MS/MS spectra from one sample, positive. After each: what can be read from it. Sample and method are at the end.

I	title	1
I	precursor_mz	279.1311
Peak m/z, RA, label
91.0526, 87, C7H7+
97.9923, 53, 
107.0478, 55, C7H7O+
116.0690, 934, C5H10NO2+
117.0714, 89, 
119.0493, 148, C8H7O+
121.0645, 81, C8H9O+
136.0745, 1000, C8H10NO+
137.0785, 320, 
139.0708, 72, C3H11N2O4+
147.0410, 85, C4H7N2O4+
149.0220, 163, C8H5O3+
159.1215, 57, 
171.0646, 61, C8H11O4+
191.0260, 55, 
201.0812, 53, 
219.0523, 157, 
237.0641, 180, 
247.2979, 51, 
262.1078, 121, C14H16NO4+ (NH3 lost)
277.1287, 55, 
279.1313, 983, 
//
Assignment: [M+H]+ of C14H18N2O4; probably tyrosyl-proline, NC(Cc1ccc(O)cc1)C(=O)N1CCCC1C(=O)O or a near isomer. Confidence 0.73. Retention time: 1.0 min.
Candidates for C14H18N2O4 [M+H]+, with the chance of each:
  tyrosyl-proline, NC(Cc1ccc(O)cc1)C(=O)N1CCCC1C(=O)O 0.45
  something else 0.55

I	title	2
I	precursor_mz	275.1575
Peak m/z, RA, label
101.0713, 224, C4H9N2O+
111.0805, 1000, C7H11O+
112.0847, 110, 
128.1051, 153, C7H14NO+
129.0642, 452, C5H9N2O2+
129.1130, 89, 
130.0490, 626, C5H8NO3+
145.0559, 107, 
147.0743, 890, C5H11N2O3+
148.0770, 89, 
159.0898, 93, C10H11N2+
168.0718, 117, 
171.0750, 107, C7H11N2O3+
188.0712, 93, 
205.0930, 221, 
217.0399, 100, 
221.0460, 121, 
240.1240, 128, C12H18NO4+ (H2O + NH3 lost)
257.0691, 125, 
257.1485, 448, C12H21N2O4+ (H2O lost)
257.2445, 174, 
258.1536, 210, 
//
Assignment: Best ion formula, uncertain: C12H23N2O5+. Confidence 0.57. Retention time: 2.0 min.
Candidates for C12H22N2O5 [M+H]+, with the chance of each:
  5-amino-2-(3-hydroxyheptanoylamino)-5-oxopentanoic acid, CCCCC(O)CC(=O)NC(CCC(N)=O)C(=O)O (in silico) 0.06
  N(2)-(3-hydroxy-3-methylhexanoyl)-glutamine, CCCC(C)(O)CC(=O)NC(CCC(N)=O)C(=O)O 0.05
  NC(=O)CCC(NC(=O)CCCCCCO)C(=O)O (in silico) 0.03
  something else 0.86

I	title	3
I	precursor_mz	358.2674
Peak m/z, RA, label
105.0310, 195, 
137.0559, 60, C3H9N2O4+
139.0377, 51, C7H7O3+
163.0736, 554, C10H11O2+
164.0764, 74, 
165.0703, 62, C13H9+
181.0455, 72, 
185.1137, 119, 
199.1791, 1000, C11H23N2O+
200.1806, 156, 
208.0532, 56, 
227.1745, 502, C12H23N2O2+
228.1740, 97, C16H22N+
245.1846, 148, C12H25N2O3+
246.1919, 119, 
256.1165, 80, 
257.1085, 74, 
270.0938, 82, 
272.1314, 53, 
278.0769, 66, 
286.1173, 302, 
358.2671, 84, C18H36N3O4+ precursor
//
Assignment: Best ion formula, uncertain: C18H36N3O4+. Confidence 0.58. Retention time: 3.0 min.
Candidates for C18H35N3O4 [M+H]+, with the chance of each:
  Ile-Leu-Leu, CCC(C)C(N)C(=O)NC(CC(C)C)C(=O)NC(CC(C)C)C(=O)O 0.19
  Leu-leu-leu, CC(C)CC(N)C(=O)NC(CC(C)C)C(=O)NC(CC(C)C)C(=O)O 0.10
  Ile-Leu-Ile, CCC(C)C(N)C(=O)NC(CC(C)C)C(=O)NC(C(=O)O)C(C)CC 0.06
  Leu-Leu-Ile, CCC(C)C(NC(=O)C(CC(C)C)NC(=O)C(N)CC(C)C)C(=O)O 0.04
  Leu-Ile-Ile, CCC(C)C(NC(=O)C(NC(=O)C(N)CC(C)C)C(C)CC)C(=O)O 0.04
  something else 0.57

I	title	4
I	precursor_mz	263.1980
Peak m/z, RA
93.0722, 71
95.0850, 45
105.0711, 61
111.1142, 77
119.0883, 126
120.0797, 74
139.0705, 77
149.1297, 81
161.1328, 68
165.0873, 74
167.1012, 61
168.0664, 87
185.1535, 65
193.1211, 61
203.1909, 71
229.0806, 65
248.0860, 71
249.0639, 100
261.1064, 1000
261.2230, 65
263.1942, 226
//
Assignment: Best ion formula, uncertain: C15H28NaO2+. Another ion of the same compound would help confirm this. Some main peaks are unassigned, so the spectrum may be mixed. Retention time: 5.7 min.

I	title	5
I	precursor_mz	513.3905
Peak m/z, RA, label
105.0709, 142, C8H9+
109.0991, 114, C8H13+
119.0859, 190, C9H11+
123.0430, 104, C7H7O2+
133.0994, 118, C10H13+
177.0897, 1000, C11H13O2+
178.0944, 246, 
189.1611, 138, C14H21+
190.1183, 97, 
191.1760, 291, 
201.1554, 125, 
203.1799, 481, C15H23+
204.1784, 142, 
227.1257, 121, C12H19O4+
263.1992, 221, C17H27O2+
264.1990, 111, 
377.1927, 415, 
451.3546, 104, C31H47O2+ (C2H6O2 lost)
452.3597, 128, 
453.3670, 242, C31H49O2+ (C2H4O2 lost)
498.3794, 111, 
513.3893, 554, C33H53O4+ precursor
//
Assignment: Best ion formula, uncertain: C33H53O4+. Confidence 0.55. Retention time: 8.1 min.

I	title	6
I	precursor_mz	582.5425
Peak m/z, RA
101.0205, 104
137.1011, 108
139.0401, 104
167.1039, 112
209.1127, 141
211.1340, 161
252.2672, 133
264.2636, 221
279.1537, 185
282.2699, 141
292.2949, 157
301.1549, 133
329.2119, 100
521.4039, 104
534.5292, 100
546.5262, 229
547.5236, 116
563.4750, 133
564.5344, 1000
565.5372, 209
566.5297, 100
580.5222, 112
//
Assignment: Ion C36H72NO4+, likely [M+H]+ of C36H71NO4; structure open. Retention time: 9.2 min.

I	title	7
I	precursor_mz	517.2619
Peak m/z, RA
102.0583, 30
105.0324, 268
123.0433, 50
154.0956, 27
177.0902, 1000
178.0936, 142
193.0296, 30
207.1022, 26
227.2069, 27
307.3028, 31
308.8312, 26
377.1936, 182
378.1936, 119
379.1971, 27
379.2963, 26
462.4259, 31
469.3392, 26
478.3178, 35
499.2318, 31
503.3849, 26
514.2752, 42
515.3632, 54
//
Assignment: Ion C28H38NO8+, likely [M+NH4]+ of C28H34O8; structure open. The selected precursor is its M+1 isotope peak. Confidence 0.84. Retention time: 9.2 min.

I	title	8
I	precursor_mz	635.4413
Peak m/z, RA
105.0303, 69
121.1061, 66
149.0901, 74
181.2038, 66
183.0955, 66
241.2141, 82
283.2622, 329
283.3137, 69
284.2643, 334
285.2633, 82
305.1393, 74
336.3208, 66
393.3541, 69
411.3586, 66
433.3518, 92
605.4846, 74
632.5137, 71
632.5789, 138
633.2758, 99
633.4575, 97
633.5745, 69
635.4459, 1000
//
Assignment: Best ion formula, uncertain: C35H64NaO8+. Another ion of the same compound would help confirm this. Retention time: 9.3 min.

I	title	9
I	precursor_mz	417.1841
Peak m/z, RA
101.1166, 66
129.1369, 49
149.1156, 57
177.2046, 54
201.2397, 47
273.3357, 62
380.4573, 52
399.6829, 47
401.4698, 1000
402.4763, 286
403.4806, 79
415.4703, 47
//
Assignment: Best ion formula, uncertain: C21H30NaO7+. Another ion of the same compound would help confirm this. Retention time: 9.6 min.

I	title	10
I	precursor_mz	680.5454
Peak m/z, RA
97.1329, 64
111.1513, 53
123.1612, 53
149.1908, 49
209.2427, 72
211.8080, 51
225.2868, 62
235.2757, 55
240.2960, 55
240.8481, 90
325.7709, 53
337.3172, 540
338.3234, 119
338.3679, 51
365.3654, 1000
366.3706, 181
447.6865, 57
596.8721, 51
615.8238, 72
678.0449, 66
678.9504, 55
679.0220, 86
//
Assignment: Best ion formula, uncertain: C40H74NO7+. Another ion of the same compound would help confirm this. Confidence 0.51. Retention time: 9.7 min.

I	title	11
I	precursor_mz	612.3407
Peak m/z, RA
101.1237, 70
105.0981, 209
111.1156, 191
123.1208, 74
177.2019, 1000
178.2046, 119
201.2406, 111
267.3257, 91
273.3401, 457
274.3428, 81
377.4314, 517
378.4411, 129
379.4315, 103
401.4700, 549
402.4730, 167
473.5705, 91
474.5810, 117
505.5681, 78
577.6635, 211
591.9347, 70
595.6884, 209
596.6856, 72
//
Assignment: Best ion formula, uncertain: C31H50NO11+. This scan alone may not settle the call. Some main peaks are unassigned, so the spectrum may be mixed. Retention time: 9.7 min.

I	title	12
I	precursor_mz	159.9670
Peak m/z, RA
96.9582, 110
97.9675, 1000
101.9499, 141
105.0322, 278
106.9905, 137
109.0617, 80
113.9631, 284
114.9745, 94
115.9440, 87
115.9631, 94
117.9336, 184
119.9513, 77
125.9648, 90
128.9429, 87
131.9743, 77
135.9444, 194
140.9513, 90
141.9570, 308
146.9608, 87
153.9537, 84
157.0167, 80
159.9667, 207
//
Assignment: Likely inorganic or metal-containing ion. This scan alone may not settle the call. Confidence 0.66. Retention time: 10.0 min.

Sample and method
Organism or sample type: Homo sapiens
MS platform: maXis
Preparation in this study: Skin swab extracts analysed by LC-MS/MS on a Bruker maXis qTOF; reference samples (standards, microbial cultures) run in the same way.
Run details: material: skin swab
Project: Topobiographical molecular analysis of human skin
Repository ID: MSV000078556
